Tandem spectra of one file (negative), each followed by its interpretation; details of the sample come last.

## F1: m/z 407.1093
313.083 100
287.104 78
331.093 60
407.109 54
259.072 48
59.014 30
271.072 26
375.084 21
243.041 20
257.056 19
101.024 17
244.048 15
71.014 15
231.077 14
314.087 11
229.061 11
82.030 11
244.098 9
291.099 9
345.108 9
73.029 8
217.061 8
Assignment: Ion C18H19N2O9-, likely [M-H]- of C18H20N2O9; structure open. Collision energy 27.5.

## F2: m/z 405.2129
225.150 100 C13H21O3-
59.014 98 C2H3O2-
405.212 58 C19H33O9- (precursor)
89.024 43 C3H5O3-
71.014 43 C3H3O2-
101.024 25 C4H5O3-
195.139 24 C12H19O2-
243.123 21
73.029 18 C3H5O2-
113.024 18 C5H5O3-
165.056 17 C9H9O3-
150.032 16 C8H6O3-•
119.035 16 C4H7O4-
85.029 14 C4H5O2-
195.066 11 C10H11O4-
183.102 10 C10H15O3-
226.152 10
225.113 8 C12H17O4-
102.986 8
149.024 8 C8H5O3-
87.009 7 C3H3O3-
357.133 7
Assignment: Ion C19H33O9-, likely [M-H]- of C19H34O9; structure open. Collision energy 27.5.

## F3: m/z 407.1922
365.181 100
407.192 93 C18H31O10- (precursor)
59.014 75 C2H3O2-
347.171 44 C16H27O8- (loss of C2H4O2)
101.024 27 C4H5O3-
71.014 21 C3H3O2-
73.029 18 C3H5O2-
85.029 14 C4H5O2-
366.185 10
113.024 9 C5H5O3-
83.014 9 C4H3O2-
203.129 7 C10H19O4-
96.960 6
348.175 4
99.009 4
55.019 3
209.082 3
57.034 3
157.123 3
89.024 2
95.014 2
Assignment: Ion formula C18H31O10-; adduct and structure open. Collision energy 27.5.

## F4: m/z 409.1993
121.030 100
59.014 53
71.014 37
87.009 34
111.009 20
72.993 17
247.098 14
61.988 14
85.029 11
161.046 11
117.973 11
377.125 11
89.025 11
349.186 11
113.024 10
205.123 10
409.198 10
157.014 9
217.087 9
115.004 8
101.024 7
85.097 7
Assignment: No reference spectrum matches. No confident formula. Small ions: 161.046 C6H9O5-, 115.004 C4H3O4-, 113.024 C5H5O3-, 111.009 C5H3O3-, 101.024 C4H5O3-, 89.025 C3H5O3-, 87.009 C3H3O3-, 85.029 C4H5O2-, 72.993 C2HO3-, 71.014 C3H3O2-, 59.014 C2H3O2-. Collision energy 27.5.

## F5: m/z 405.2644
405.264 100 C24H37O5- (precursor)
387.253 12
59.014 7 C2H3O2-
369.243 7
61.988 6
325.254 5 C23H33O- (loss of CH4O4)
343.266 5 C23H35O2- (loss of CH2O3)
361.275 4 C23H37O3- (loss of CO2)
359.257 3
71.014 2 C3H3O2-
213.151 2 C12H21O3-
111.081 2 C7H11O-
241.181 2 C14H25O3-
315.269 2
239.165 2 C14H23O3-
83.050 1 C5H7O-
237.150 1 C14H21O3-
101.024 1 C4H5O3-
388.255 1
69.035 1 C4H5O-
333.280 1 C22H37O2- (loss of C2O3)
247.134 1
Assignment: Ion formula C24H37O5-; adduct and structure open. Likely class: Steroids and steroid derivatives. Collision energy 27.5.

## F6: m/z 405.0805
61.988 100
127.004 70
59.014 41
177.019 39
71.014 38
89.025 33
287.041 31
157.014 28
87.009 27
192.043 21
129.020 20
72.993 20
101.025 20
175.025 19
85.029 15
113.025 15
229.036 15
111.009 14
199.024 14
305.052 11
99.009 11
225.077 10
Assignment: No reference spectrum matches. No confident formula. Small ions: 127.004 C5H3O4-, 113.025 C5H5O3-, 111.009 C5H3O3-, 101.025 C4H5O3-, 99.009 C4H3O3-, 89.025 C3H5O3-, 87.009 C3H3O3-, 85.029 C4H5O2-, 72.993 C2HO3-, 71.014 C3H3O2-, 59.014 C2H3O2-. Collision energy 27.5.

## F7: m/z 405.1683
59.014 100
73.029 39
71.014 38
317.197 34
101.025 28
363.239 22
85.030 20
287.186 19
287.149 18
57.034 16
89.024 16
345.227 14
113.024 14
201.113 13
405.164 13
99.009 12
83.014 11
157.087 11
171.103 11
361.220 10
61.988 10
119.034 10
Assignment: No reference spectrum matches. No confident formula. Small ions: 171.103 C9H15O3-, 157.087 C8H13O3-, 113.024 C5H5O3-, 101.025 C4H5O3-, 99.009 C4H3O3-, 89.024 C3H5O3-, 85.030 C4H5O2-, 83.014 C4H3O2-, 73.029 C3H5O2-, 71.014 C3H3O2-, 59.014 C2H3O2-, 57.034 C3H5O-. Collision energy 27.5.

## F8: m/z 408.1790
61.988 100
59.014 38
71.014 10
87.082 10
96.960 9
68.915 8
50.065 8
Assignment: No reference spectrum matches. Candidate ion formulas, none certain: C17H31NO8P- (score 0.39, explains 72%); C19H26N3O7- (score 0.11, explains 72%). Small ions: 87.082 C5H11O-, 71.014 C3H3O2-, 59.014 C2H3O2-. Collision energy 27.5.

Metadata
Organism listed for the study: Euonymus alatus
MS platform: Q Exactive
Data set: Reference metabolome of Euonymus alatus, several tissues, redundant spectra removed
